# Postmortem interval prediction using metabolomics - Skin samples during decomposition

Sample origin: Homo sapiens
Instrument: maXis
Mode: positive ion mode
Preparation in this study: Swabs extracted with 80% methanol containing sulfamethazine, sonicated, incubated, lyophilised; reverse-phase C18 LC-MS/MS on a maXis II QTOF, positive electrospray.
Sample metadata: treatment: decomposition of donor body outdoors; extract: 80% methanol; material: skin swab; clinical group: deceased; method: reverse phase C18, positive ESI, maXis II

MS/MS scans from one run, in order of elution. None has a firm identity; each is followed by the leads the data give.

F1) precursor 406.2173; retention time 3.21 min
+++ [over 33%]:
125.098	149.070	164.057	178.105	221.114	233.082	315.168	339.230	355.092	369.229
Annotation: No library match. No formula scored well. Small ions: 125.098 C8H13O+.

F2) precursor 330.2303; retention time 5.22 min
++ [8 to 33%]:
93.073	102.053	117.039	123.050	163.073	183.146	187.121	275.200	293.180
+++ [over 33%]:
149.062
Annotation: Tentative composition C17H32NO5+. This scan alone may not settle the call. Some main peaks are unassigned, so the spectrum may be mixed.

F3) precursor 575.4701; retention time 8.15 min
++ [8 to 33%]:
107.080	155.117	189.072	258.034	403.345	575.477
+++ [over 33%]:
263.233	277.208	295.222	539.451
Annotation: Tentative composition C36H63O5+. This scan alone may not settle the call. Some main peaks are unassigned, so the spectrum may be mixed.

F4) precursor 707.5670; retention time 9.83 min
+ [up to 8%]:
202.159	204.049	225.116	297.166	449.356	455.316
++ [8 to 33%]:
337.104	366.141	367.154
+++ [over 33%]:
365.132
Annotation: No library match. Formula candidates: C38H80N2O7P+ 0.11.
